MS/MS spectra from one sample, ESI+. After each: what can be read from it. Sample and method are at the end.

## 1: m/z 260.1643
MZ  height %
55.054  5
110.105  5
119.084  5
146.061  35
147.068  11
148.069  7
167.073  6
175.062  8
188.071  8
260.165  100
Tentatively 2-heptyl-3-hydroxy-4(1H)-Quinolone, CCCCCCCc1nc2ccccc2c(O)c1O or a related isomer (C16H21NO2, [M+H]+). It comes off at 16.0 min.
Peak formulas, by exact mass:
  260.165 = C16H22NO2+ (precursor)
  188.071 = C11H10NO2+
  175.062 = C10H9NO2+•
  147.068 = C9H9NO+•
  146.061 = C9H8NO+
  55.054 = C4H7+
Chance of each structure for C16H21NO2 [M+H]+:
  2-heptyl-3-hydroxy-4(1H)-Quinolone, CCCCCCCc1nc2ccccc2c(O)c1O (0.43)
  something else (0.57)

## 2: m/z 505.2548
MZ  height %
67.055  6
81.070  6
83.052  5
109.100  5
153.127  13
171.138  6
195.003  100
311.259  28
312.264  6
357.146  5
Tentatively the lipid LPG 16:1 (C22H43O9P, [M+Na]+). It comes off at 16.1 min.
Peak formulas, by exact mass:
  311.259 = C19H35O3+
  195.003 = C3H9NaO6P+
  171.138 = C10H19O2+
  153.127 = C10H17O+
  81.070 = C6H9+
  67.055 = C5H7+

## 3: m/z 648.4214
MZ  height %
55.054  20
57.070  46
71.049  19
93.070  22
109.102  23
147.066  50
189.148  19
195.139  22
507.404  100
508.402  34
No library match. Ranked ion formulas (unconfirmed): C35H58N3O8+ (76% of fragment height). The first would be C35H57N3O8 as [M+H]+. Assuming C35H58N3O8+: fragments: 508.402 C30H54NO5+, 507.404 C31H55O5+, 195.139 C12H19O2+, 147.066 C6H11O4+, 109.102 C8H13+, 93.070 C7H9+, 71.049 C4H7O+, 57.070 C4H9+, 55.054 C4H7+. It comes off at 16.1 min.

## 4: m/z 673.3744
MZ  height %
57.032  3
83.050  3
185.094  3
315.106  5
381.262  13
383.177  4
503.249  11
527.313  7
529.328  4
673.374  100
Best ion formula, uncertain: C32H58NaO13+. A better scan would help confirm this. It comes off at 16.1 min.

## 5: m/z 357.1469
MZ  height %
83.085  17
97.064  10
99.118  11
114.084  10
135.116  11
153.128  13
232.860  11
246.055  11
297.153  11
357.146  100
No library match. No formula scored well. By mass alone: 153.128 C10H17O+, 99.118 C7H15+. It comes off at 16.1 min.

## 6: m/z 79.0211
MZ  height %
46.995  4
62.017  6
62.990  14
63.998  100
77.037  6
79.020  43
[M+H]+ of C2H6OS, probably Dimethyl sulfoxide, C[S+](C)[O-]. It comes off at 16.2 min.
Peak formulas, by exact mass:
  62.990 = CH3OS+
  46.995 = CH3S+
Chance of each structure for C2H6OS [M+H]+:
  Dimethyl sulfoxide, C[S+](C)[O-] (0.77)
  something else (0.23)

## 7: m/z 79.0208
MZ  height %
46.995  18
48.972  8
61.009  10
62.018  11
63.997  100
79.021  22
[M+H]+ of C2H6OS, probably Dimethyl sulfoxide, C[S+](C)[O-]. It comes off at 16.2 min.
Peak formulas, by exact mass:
  79.021 = C2H7OS+ (precursor)
  46.995 = CH3S+
Chance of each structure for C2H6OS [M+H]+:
  Dimethyl sulfoxide, C[S+](C)[O-] (0.78)
  something else (0.22)

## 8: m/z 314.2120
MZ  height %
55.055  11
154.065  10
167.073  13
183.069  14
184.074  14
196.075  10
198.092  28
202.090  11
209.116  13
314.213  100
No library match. No formula scored well. By mass alone: 55.055 C4H7+. It comes off at 16.2 min.

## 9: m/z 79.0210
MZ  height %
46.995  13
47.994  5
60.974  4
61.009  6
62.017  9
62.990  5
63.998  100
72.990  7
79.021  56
[M+H]+ of C2H6OS, probably Dimethyl sulfoxide, C[S+](C)[O-]. It comes off at 16.2 min.
Peak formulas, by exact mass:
  79.021 = C2H7OS+ (precursor)
  62.990 = CH3OS+
  46.995 = CH3S+
Chance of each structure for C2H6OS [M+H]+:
  Dimethyl sulfoxide, C[S+](C)[O-] (0.78)
  something else (0.22)

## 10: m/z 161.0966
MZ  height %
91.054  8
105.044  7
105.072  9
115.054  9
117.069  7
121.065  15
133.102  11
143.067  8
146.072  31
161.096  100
The ion is C11H13O+. A better scan would help confirm this. It comes off at 16.2 min.

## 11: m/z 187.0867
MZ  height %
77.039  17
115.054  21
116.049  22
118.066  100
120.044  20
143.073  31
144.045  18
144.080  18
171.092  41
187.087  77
Likely Deoxyvasicinone, O=c1c2ccccc2nc2n1CCC2 or a close isomer (C11H10N2O, [M+H]+). It comes off at 16.2 min.
Peak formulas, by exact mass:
  187.087 = C11H11N2O+ (precursor)
  144.045 = C9H6NO+
  143.073 = C10H9N+•
  120.044 = C7H6NO+
  118.066 = C8H8N+
  116.049 = C8H6N+
  115.054 = C9H7+
  77.039 = C6H5+
Chance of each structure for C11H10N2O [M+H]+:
  Deoxyvasicinone, O=c1c2ccccc2nc2n1CCC2 (0.24)
  2,3-dihydro-1H-pyrrolo[1,2-a]quinazolin-5-one, O=c1nc2n(c3ccccc13)CCC2 (0.10)
  something else (0.66)

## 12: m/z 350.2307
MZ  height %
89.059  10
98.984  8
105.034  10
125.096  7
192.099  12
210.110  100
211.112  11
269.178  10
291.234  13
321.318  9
Best ion formula, uncertain: C18H33NNaO4+. It comes off at 16.3 min.
Peak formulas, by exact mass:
  210.110 = C9H17NNaO3+
  192.099 = C9H15NNaO2+
  125.096 = C8H13O+
  105.034 = C7H5O+

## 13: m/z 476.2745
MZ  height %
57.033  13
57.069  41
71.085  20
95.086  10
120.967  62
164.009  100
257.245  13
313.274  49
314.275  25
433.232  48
Ion C21H44NNaO7P+, likely [M+Na]+ of C21H44NO7P; structure open. Class: Glycerophospholipids. It comes off at 16.3 min.
Peak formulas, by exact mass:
  433.232 = C19H39NaO7P+
  313.274 = C19H37O3+
  164.009 = C2H8NNaO4P+
  95.086 = C7H11+
  71.085 = C5H11+
  57.069 = C4H9+
  57.033 = C3H5O+

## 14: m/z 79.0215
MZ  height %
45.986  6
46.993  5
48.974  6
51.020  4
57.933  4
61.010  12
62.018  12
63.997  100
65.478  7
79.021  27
[M+H]+ of C2H6OS, probably Dimethyl sulfoxide, C[S+](C)[O-]. It comes off at 16.4 min.
Peak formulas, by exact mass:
  79.021 = C2H7OS+ (precursor)
  61.010 = C2H5S+
  48.974 = HOS+
Chance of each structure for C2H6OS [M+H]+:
  Dimethyl sulfoxide, C[S+](C)[O-] (0.78)
  something else (0.22)

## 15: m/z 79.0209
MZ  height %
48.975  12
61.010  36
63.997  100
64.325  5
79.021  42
The ion is C2H7OS+. A better scan would help confirm this. It comes off at 16.4 min.

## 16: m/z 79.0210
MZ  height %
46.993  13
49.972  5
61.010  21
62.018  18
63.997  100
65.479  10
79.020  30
[M+H]+ of C2H6OS, probably Dimethyl sulfoxide, C[S+](C)[O-]. A better scan would help confirm this. It comes off at 16.4 min.
Peak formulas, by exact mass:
  61.010 = C2H5S+
Chance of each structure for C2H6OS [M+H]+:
  Dimethyl sulfoxide, C[S+](C)[O-] (0.84)
  something else (0.16)

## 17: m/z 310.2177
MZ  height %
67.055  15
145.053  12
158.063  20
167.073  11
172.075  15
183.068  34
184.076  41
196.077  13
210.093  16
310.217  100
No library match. No formula scored well. By mass alone: 67.055 C5H7+. It comes off at 16.6 min.

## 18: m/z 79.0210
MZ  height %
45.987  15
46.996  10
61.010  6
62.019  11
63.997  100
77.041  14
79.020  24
[M+H]+ of C2H6OS, probably Dimethyl sulfoxide, C[S+](C)[O-]. It comes off at 16.6 min.
Peak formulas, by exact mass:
  61.010 = C2H5S+
  46.996 = CH3S+
Chance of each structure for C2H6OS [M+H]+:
  Dimethyl sulfoxide, C[S+](C)[O-] (0.76)
  something else (0.24)

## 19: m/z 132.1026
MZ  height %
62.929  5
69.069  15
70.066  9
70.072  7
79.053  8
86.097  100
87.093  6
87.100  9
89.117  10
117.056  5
Ion C6H14NO2+, likely [M+H]+ of C6H13NO2; structure open. Class: Carboxylic acids and derivatives. A better scan would help confirm this. It comes off at 16.6 min.
Peak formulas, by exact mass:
  86.097 = C5H12N+
  70.066 = C4H8N+
Chance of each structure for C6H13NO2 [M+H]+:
  Isoleucine, CCC(C)C(N)C(=O)O (0.30)
  Leucine, CC(C)CC(N)C(=O)O (0.08)
  Norleucine, CCCCC(N)C(=O)O (0.04)
  something else (0.58)

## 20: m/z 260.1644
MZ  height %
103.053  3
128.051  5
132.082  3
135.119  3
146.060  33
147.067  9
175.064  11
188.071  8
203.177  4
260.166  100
Likely 2-heptyl-3-hydroxy-4(1H)-Quinolone, CCCCCCCc1nc2ccccc2c(O)c1O or a close isomer (C16H21NO2, [M+H]+). A better scan would help confirm this. It comes off at 16.6 min.
Peak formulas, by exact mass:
  260.166 = C16H22NO2+ (precursor)
  188.071 = C11H10NO2+
  147.067 = C9H9NO+•
  146.060 = C9H8NO+
  132.082 = C9H10N+
Chance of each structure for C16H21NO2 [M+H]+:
  2-heptyl-3-hydroxy-4(1H)-Quinolone, CCCCCCCc1nc2ccccc2c(O)c1O (0.47)
  something else (0.53)

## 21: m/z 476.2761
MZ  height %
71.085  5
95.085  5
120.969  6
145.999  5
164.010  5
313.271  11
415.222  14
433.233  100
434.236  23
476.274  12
Tentatively the lipid LPE 16:0 (C21H44NO7P, [M+Na]+). It comes off at 16.7 min.
Peak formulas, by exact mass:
  476.274 = C21H44NNaO7P+ (precursor)
  433.233 = C19H39NaO7P+
  415.222 = C19H37NaO6P+
  164.010 = C2H8NNaO4P+
  145.999 = C2H6NNaO3P+
  120.969 = C2H2O4P+
  95.085 = C7H11+
  71.085 = C5H11+

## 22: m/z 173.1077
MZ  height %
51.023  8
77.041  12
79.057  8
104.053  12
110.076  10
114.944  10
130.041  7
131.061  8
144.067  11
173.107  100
Best ion formula, uncertain: C11H13N2+. It comes off at 16.7 min.

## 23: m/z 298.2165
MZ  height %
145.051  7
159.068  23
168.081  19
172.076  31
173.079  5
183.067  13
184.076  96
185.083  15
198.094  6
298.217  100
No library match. Ranked ion formulas (unconfirmed): C20H28NO+ (67% of fragment height). The first would be C20H27NO as [M+H]+. Assuming C20H28NO+: fragments: 184.076 C12H10NO+, 172.076 C11H10NO+, 168.081 C12H10N+. It comes off at 16.7 min.

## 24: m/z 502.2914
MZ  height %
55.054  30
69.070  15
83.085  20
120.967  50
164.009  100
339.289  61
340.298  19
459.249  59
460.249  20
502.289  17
Ion C23H46NNaO7P+, likely [M+Na]+ of C23H46NO7P; structure open. Class: Glycerophospholipids. It comes off at 16.7 min.
Peak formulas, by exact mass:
  502.289 = C23H46NNaO7P+ (precursor)
  459.249 = C21H41NaO7P+
  164.009 = C2H8NNaO4P+
  83.085 = C6H11+
  69.070 = C5H9+
  55.054 = C4H7+

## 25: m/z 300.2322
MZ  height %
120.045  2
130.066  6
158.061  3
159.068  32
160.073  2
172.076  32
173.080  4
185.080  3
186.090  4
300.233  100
Tentatively 2-Undecyl-4(1H)-quinolinone, CCCCCCCCCCCc1cc(=O)c2ccccc2[nH]1 or a related isomer (C20H29NO, [M+H]+). Class: Quinolines and derivatives. It comes off at 16.7 min.
Peak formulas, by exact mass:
  300.233 = C20H30NO+ (precursor)
  172.076 = C11H10NO+
  159.068 = C10H9NO+•
  158.061 = C10H8NO+
  130.066 = C9H8N+
  120.045 = C7H6NO+
Chance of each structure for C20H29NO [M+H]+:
  2-Undecyl-4(1H)-quinolinone, CCCCCCCCCCCc1cc(=O)c2ccccc2[nH]1 (0.58)
  something else (0.42)

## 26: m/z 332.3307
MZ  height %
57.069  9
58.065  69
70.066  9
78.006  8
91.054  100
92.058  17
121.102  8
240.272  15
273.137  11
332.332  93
Likely Benzyl-dimethyl-tetradecylammonium, CCCCCCCCCCCCCC[N+](C)(C)Cc1ccccc1 or a close isomer (C23H42N, [M]+). Class: Benzene and substituted derivatives. A better scan would help confirm this. It comes off at 16.7 min.
Peak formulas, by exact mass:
  332.332 = C23H42N+ (precursor)
  121.102 = C9H13+
  91.054 = C7H7+
  70.066 = C4H8N+
  58.065 = C3H8N+
  57.069 = C4H9+
Chance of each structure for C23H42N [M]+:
  Benzyl-dimethyl-tetradecylammonium, CCCCCCCCCCCCCC[N+](C)(C)Cc1ccccc1 (0.88)
  something else (0.12)

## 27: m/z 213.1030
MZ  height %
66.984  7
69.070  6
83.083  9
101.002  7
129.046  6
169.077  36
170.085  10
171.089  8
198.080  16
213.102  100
Best ion formula, uncertain: C13H13N2O+. It comes off at 16.8 min.

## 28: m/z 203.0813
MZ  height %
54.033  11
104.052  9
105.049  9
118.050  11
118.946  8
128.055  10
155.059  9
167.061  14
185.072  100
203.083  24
[M+H]+ of C11H10N2O2, probably Vasicinone, O=c1c2ccccc2nc2n1CCC2O. It comes off at 16.8 min.

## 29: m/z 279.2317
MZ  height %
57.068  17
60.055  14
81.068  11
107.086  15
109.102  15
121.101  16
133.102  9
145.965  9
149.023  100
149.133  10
Best ion formula, uncertain: C18H31O2+. Much of the strong signal is not assigned to this ion. It comes off at 16.9 min.

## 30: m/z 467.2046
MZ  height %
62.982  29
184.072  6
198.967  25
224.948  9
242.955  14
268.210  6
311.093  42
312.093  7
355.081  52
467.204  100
Best ion formula, uncertain: C25H32NaO7+. It comes off at 17.0 min.
Peak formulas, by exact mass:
  467.204 = C25H32NaO7+ (precursor)
  355.081 = C17H16NaO7+
  311.093 = C18H15O5+

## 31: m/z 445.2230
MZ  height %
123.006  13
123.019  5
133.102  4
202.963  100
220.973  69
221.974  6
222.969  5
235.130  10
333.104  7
[M+Na]+ of C20H38O7S, probably Docusate, CCCCC(CC)COC(=O)CC(C(=O)OCC(CC)CCCC)S(=O)(=O)O. Class: Fatty Acyls. It comes off at 17.0 min.
Peak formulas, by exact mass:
  235.130 = C12H20NaO3+
  220.973 = C4H6NaO7S+
  202.963 = C4H4NaO6S+
  133.102 = C10H13+
  123.006 = C4H4NaO3+
Chance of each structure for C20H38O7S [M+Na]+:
  Docusate, CCCCC(CC)COC(=O)CC(C(=O)OCC(CC)CCCC)S(=O)(=O)O (0.87)
  something else (0.13)

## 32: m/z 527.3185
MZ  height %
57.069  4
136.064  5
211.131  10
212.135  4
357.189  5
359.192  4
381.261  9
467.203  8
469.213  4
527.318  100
Best ion formula, uncertain: C26H48NaO9+. A better scan would help confirm this. It comes off at 17.0 min.

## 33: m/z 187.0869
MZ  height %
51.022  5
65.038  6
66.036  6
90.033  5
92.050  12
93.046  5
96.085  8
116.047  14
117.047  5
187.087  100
Best ion formula, uncertain: C11H11N2O+. It comes off at 17.0 min.

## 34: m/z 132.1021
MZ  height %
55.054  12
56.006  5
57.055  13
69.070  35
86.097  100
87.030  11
Tentatively Isoleucine, CCC(C)C(N)C(=O)O or a related isomer (C6H13NO2, [M+H]+). Class: Carboxylic acids and derivatives. It comes off at 17.0 min.
Peak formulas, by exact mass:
  86.097 = C5H12N+
  69.070 = C5H9+
  55.054 = C4H7+
Chance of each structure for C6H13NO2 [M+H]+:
  Isoleucine, CCC(C)C(N)C(=O)O (0.36)
  something else (0.64)

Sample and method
Organism or sample type: Pseudomonas aeruginosa
Mass spectrometer: timsTOF Pro
Strain: isolate CH4591
Method: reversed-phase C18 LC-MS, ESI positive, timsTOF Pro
Medium: LB medium
Time: grown to OD600 about 2
Material: bacterial cell pellet
Extract: methanol
Dataset: Pseudomonas aeruginosa clinical isolates
